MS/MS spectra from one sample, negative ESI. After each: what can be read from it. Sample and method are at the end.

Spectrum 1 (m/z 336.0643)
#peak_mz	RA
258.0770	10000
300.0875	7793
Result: Precursor loses HCl to 300.0875. C16H15ClNO5-; most likely C16H15NO5 as [M+Cl]-. No structure assigned. Estimated probability 0.85.

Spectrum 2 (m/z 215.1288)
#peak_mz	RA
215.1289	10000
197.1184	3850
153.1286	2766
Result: Precursor loses H2O to 197.1184. Tentatively Undecanedioic acid, O=C(O)CCCCCCCCCC(=O)O (C11H20O4, [M-H]-). Likely class: Fatty Acyls. Estimated probability 0.60.
Candidates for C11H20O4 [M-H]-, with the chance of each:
- Undecanedioic acid, O=C(O)CCCCCCCCCC(=O)O, p=0.60
- something else, p=0.40

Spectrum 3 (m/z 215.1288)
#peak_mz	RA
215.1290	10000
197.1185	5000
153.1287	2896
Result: Precursor loses H2O to 197.1185. Tentatively Undecanedioic acid, O=C(O)CCCCCCCCCC(=O)O (C11H20O4, [M-H]-). Likely class: Fatty Acyls. Estimated probability 0.60.
Candidates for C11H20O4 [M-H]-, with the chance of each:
- Undecanedioic acid, O=C(O)CCCCCCCCCC(=O)O, p=0.60
- something else, p=0.40

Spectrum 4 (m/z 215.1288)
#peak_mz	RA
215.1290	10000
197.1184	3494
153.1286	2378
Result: Precursor loses H2O to 197.1184. Tentatively Undecanedioic acid, O=C(O)CCCCCCCCCC(=O)O (C11H20O4, [M-H]-). Estimated probability 0.60.
Candidates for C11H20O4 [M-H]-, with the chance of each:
- Undecanedioic acid, O=C(O)CCCCCCCCCC(=O)O, p=0.60
- something else, p=0.40

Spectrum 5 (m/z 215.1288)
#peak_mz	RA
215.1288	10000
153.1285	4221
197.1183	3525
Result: Precursor loses H2O to 197.1183. C11H19O4-; most likely C11H20O4 as [M-H]-. No structure assigned. Likely class: Fatty Acyls. Estimated probability 1.00.
Candidates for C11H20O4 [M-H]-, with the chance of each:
- Undecanedioic acid, O=C(O)CCCCCCCCCC(=O)O, p=0.28
- something else, p=0.72

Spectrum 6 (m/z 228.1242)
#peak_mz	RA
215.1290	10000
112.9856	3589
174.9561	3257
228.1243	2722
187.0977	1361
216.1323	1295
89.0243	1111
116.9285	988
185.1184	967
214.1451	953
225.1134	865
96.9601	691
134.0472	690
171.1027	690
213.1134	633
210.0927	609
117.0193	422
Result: Low-mass fragments fit 171.1027 C9H15O3-, 134.0472 C5H4N5-, 89.0243 C3H5O3-. No formula scored well. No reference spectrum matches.

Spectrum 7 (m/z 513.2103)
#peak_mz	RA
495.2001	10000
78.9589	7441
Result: Precursor loses H2O to 495.2001. The ion is C21H38O12P-. This ion alone may not settle the call. Estimated probability 0.93.

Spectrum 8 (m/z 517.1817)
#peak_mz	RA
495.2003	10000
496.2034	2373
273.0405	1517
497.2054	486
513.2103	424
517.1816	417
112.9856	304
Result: The ion is C21H35NaO11P-. This ion alone may not settle the call. Some main peaks are unassigned, so the spectrum may be mixed.

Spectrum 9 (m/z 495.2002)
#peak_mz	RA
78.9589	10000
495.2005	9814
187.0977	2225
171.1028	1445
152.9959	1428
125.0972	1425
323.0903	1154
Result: Tentatively the lipid PA 18:2;O3 (C21H37O11P, [M-H]-). Estimated probability 0.60.

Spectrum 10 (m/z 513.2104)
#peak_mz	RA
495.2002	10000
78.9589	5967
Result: Precursor loses H2O to 495.2002. Best ion formula, uncertain: C21H38O12P-. This ion alone may not settle the call. Estimated probability 0.89.

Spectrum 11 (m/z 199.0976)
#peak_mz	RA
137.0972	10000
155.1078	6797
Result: Precursor loses CO2 to 155.1078. C10H15O4-; most likely C10H16O4 as [M-H]-. No structure assigned. Estimated probability 0.98.

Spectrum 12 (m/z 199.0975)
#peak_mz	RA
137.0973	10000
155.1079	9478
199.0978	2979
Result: Precursor loses CO2 to 155.1079. C10H15O4-; most likely C10H16O4 as [M-H]-. No structure assigned. Estimated probability 0.98.

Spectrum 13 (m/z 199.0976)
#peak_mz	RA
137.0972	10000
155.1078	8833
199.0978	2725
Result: Precursor loses CO2 to 155.1078. C10H15O4-; most likely C10H16O4 as [M-H]-. No structure assigned. Estimated probability 0.98.

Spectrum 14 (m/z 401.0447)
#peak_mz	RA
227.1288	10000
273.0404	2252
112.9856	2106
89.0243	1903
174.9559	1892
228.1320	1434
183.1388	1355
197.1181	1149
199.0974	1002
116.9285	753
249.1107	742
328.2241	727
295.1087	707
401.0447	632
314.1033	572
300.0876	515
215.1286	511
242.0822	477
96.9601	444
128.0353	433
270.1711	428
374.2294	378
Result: Best ion formula, uncertain: C18H13N2O7S-. This scan alone may not settle the call. Some main peaks are unassigned, so the spectrum may be mixed.

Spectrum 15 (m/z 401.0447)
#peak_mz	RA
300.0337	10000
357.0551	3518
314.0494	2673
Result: Precursor loses CO2 to 357.0551. Assigned ions: 357.0551 C17H13N2O5S-, 314.0494 C16H12NO4S-, 300.0337 C15H10NO4S-. C18H13N2O7S-; most likely C18H14N2O7S as [M-H]-. No structure assigned. Likely class: Carboxylic acids and derivatives. Estimated probability 0.78.

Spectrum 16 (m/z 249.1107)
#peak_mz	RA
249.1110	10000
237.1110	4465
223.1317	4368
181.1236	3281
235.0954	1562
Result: Best ion formula, uncertain: C12H18NaO4-. This ion alone may not settle the call. Estimated probability 0.66.

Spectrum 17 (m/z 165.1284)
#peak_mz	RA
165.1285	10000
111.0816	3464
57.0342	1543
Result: C11H17O-; most likely C11H18O as [M-H]-. No structure assigned. Estimated probability 0.95.

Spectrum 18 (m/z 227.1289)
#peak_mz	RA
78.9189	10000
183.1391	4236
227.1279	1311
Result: Precursor loses CO2 to 183.1391. Best ion formula, uncertain: C12H19O4-. Some main peaks are unassigned, so the spectrum may be mixed.

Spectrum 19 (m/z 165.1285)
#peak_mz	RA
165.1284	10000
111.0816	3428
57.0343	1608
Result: C11H17O-; most likely C11H18O as [M-H]-. No structure assigned. Estimated probability 0.95.

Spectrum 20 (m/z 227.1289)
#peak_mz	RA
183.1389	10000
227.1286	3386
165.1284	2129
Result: Precursor loses CO2 to 183.1389. Fragment formulas: 183.1389 C11H19O2-, 165.1284 C11H17O-. Tentatively the lipid FA 12:2;O2 (C12H20O4, [M-H]-). Estimated probability 0.56.

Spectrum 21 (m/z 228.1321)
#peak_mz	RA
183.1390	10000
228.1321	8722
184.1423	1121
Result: Best ion formula, uncertain: C12H19O4-. What was isolated is the M+1 isotope of that ion. Estimated probability 0.67.

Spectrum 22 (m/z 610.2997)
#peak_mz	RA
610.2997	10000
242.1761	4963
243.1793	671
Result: Best ion formula, uncertain: C27H49NO12P-. Likely class: Glycerophospholipids. This scan alone may not settle the call. Estimated probability 0.82.
